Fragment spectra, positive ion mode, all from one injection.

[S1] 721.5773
{397.2744, 100} [C21H42NaO3S+] {371.1620, 29} {721.5870, 20} [precursor] {373.1624, 12} {372.1661, 11} {303.3414, 5} {303.3098, 5} {347.2922, 5} [C21H40NaO2+] {700.4867, 3}
Interpretation: Likely formula C42H82O5S ([M+Na]+, ion C42H82NaO5S+). Another ion of the same compound would help confirm this. Confidence 0.82. Retention time: 13.1 min.

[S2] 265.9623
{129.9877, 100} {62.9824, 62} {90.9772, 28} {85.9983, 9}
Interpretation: Reads as inorganic or metal-containing ion. Confidence 0.80. Retention time: 12.9 min.

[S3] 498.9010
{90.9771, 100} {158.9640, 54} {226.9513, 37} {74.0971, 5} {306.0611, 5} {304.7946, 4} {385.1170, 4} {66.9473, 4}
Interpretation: Reads as salt cluster ion (C7H3O10F6Na6+). Confidence 0.96. Retention time: 12.6 min.

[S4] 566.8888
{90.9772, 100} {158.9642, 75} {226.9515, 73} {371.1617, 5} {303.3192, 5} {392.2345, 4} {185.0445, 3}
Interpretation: Reads as inorganic or metal-containing ion. Confidence 0.80. Retention time: 13.3 min.

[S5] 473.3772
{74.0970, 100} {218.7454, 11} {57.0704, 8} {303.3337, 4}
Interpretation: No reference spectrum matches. Tentative formulas, best first: C26H53N2O3S+ 0.22. Low-mass fragments fit 74.0970 C4H12N+, 57.0704 C4H9+. Retention time: 13.3 min.

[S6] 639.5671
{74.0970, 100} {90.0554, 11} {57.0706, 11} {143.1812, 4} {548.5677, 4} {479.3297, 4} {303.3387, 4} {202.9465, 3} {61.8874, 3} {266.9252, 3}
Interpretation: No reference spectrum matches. Tentative formulas, best first: C38H75N2O5+ 0.52. Top candidate: [M+H]+ of C38H74N2O5. Assuming C38H75N2O5+: assigned ions: 90.0554 C3H8NO2+, 74.0970 C4H12N+, 57.0706 C4H9+. Retention time: 13.2 min.

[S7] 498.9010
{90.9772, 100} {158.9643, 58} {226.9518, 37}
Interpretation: Reads as salt cluster ion (C7H3O10F6Na6+). Confidence 0.96. Retention time: 13.2 min.

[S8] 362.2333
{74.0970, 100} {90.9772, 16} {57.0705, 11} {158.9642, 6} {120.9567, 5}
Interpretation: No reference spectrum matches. Tentative formulas, best first: C21H32NO4+ 0.25. Low-mass fragments fit 74.0970 C4H12N+. Retention time: 13.5 min.

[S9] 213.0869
{73.0290, 100} [C3H5O2+] {141.0659, 71} [C6H9N2O2+ (C3H4O2 lost)] {213.0872, 48} [precursor]
Interpretation: Likely formula C9H12N2O4 ([M+H]+, ion C9H13N2O4+). Confidence 0.84. Retention time: 13.9 min.
Structure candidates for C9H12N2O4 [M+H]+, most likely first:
  3-[3-(2-carboxyethyl)imidazol-3-ium-1-yl]propanoic acid, O=C([O-])CC[n+]1ccn(CCC(=O)O)c1 0.12
  something else 0.88

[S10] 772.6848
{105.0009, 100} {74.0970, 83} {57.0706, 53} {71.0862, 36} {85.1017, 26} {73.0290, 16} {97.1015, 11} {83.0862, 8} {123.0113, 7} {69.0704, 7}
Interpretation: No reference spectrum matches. No formula scored well. Low-mass fragments fit 97.1015 C7H13+, 85.1017 C6H13+, 83.0862 C6H11+, 74.0970 C4H12N+, 73.0290 C3H5O2+, 69.0704 C5H9+. Retention time: 13.4 min.

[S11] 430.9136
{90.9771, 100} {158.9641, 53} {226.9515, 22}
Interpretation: Reads as salt cluster ion (C6H6O12Na7+). Confidence 0.84. Retention time: 13.9 min.

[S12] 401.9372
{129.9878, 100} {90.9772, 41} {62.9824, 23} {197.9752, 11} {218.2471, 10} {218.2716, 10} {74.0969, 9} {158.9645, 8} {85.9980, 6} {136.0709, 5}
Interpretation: Reads as inorganic or metal-containing ion. Confidence 0.80. Retention time: 12.5 min.

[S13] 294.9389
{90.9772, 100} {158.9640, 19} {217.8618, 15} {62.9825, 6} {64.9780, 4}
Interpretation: Reads as inorganic or metal-containing ion. Confidence 0.65. Retention time: 13.3 min.

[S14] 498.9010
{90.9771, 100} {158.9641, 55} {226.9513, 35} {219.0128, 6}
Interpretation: Reads as salt cluster ion (C7H3O10F6Na6+). Confidence 0.96. Retention time: 13.9 min.

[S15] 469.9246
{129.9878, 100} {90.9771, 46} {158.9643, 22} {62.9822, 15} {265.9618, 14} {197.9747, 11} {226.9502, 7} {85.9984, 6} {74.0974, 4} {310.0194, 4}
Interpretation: Reads as inorganic or metal-containing ion. Confidence 0.80. Retention time: 13.0 min.

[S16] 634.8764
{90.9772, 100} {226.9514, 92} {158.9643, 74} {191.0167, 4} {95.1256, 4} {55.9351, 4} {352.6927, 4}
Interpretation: Reads as inorganic or metal-containing ion. Confidence 0.80. Retention time: 13.2 min.

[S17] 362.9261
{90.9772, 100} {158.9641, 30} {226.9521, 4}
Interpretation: Reads as salt cluster ion (C5H5O10Na6+). Confidence 0.94. Retention time: 12.8 min.

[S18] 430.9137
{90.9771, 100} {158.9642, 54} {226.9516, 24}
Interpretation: Reads as salt cluster ion (C6H6O12Na7+). Confidence 0.84. Retention time: 13.0 min.

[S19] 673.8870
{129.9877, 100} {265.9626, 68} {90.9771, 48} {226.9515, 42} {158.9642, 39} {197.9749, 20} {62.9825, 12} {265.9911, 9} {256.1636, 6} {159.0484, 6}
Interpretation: Reads as inorganic or metal-containing ion. Confidence 0.80. Retention time: 13.8 min.

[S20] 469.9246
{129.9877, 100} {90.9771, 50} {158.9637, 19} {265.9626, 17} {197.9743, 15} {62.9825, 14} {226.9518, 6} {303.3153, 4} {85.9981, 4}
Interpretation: Reads as inorganic or metal-containing ion. Confidence 0.80. Retention time: 13.7 min.

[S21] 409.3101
{57.0706, 100} [C4H9+] {409.3109, 34} [precursor] {353.2480, 15} [C24H33O2+ (C4H8 lost)] {241.1228, 14} [C16H17O2+] {247.2056, 9} [C17H27O+] {303.3362, 8} {297.1855, 8} [C20H25O2+] {281.1908, 7} [C20H25O+] {381.3144, 7} {296.2122, 4}
Interpretation: Likely formula C28H40O2 ([M+H]+, ion C28H41O2+). Confidence 0.79. Retention time: 12.8 min.
Structure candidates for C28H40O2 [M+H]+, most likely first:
  CC(C)(C)C1=CC(=C2C=C(C(C)(C)C)C(=O)C(C(C)(C)C)=C2)C=C(C(C)(C)C)C1=O 0.48
  CC(C)(C)C1=CC(=C2C=C(C(C)(C)C)C=C(C(C)(C)C)C2=O)C(=O)C(C(C)(C)C)=C1 0.08
  CC(C)(C)C1=CC(=O)C=C(C(C)(C)C)C1=C1C(C(C)(C)C)=CC(=O)C=C1C(C)(C)C 0.05
  CC(C)(C)C1=CC(=C2C=C(C(C)(C)C)C(=O)C(C(C)(C)C)=C2)C(=O)C(C(C)(C)C)=C1 0.05
  CC(C)CC1=CC(=C2C=C(C(C)(C)C)C(=O)C(C(C)(C)C)=C2)C=C(CC(C)C)C1=O 0.04
  something else 0.30

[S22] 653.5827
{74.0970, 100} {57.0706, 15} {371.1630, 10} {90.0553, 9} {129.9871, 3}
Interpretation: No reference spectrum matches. Tentative formulas, best first: C39H77N2O5+ 0.64. Top candidate: [M+H]+ of C39H76N2O5. Assuming C39H77N2O5+: main product ions: 90.0553 C3H8NO2+, 74.0970 C4H12N+, 57.0706 C4H9+. Retention time: 13.9 min.

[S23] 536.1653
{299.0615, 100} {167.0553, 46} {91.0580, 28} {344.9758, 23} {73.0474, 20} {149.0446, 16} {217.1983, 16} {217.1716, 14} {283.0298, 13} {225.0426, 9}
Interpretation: Reads as siloxane background ion. Confidence 0.95. Retention time: 13.0 min.

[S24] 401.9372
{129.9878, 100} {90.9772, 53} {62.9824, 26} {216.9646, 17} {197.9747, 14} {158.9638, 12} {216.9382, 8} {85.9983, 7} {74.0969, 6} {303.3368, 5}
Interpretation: Reads as inorganic or metal-containing ion. Confidence 0.80. Retention time: 13.2 min.

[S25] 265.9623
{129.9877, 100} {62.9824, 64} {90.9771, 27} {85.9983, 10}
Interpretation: Reads as inorganic or metal-containing ion. Confidence 0.80. Retention time: 13.8 min.

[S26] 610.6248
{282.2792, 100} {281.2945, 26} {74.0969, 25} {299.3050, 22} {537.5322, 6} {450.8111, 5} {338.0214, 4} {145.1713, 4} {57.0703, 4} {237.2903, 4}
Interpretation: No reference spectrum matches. Tentative formulas, best first: C38H80N3O2+ 0.33. Low-mass fragments fit 74.0969 C4H12N+. Retention time: 13.8 min.

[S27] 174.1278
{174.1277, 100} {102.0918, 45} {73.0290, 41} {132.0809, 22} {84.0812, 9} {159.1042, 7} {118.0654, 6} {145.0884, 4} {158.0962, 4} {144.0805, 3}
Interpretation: Ion formula C12H16N+; adduct and structure open. Retention time: 13.9 min.

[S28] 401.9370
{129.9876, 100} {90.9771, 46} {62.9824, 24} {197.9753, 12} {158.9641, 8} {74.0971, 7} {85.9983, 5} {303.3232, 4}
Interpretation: Reads as inorganic or metal-containing ion. Confidence 0.80. Retention time: 13.6 min.

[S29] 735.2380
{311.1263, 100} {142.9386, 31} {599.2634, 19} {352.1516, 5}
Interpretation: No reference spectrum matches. No formula scored well. Retention time: 13.5 min.

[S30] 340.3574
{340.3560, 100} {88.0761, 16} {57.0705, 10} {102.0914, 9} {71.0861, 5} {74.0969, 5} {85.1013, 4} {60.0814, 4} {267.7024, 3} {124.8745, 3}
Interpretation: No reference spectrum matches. No formula scored well. Low-mass fragments fit 102.0914 C5H12NO+, 88.0761 C4H10NO+, 85.1013 C6H13+, 74.0969 C4H12N+, 71.0861 C5H11+. Retention time: 12.5 min.

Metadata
Source given for the study: environmental samples
Instrument: Q Exactive HF
Preparation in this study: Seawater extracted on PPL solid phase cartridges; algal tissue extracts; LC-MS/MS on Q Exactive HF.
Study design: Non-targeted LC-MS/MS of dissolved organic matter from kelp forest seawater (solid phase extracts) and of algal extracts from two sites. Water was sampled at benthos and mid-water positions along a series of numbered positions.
Extract: PPL solid phase extraction
Water position: Benthos
Material: seawater dissolved organic matter
Setting: kelp forest site 1
Title: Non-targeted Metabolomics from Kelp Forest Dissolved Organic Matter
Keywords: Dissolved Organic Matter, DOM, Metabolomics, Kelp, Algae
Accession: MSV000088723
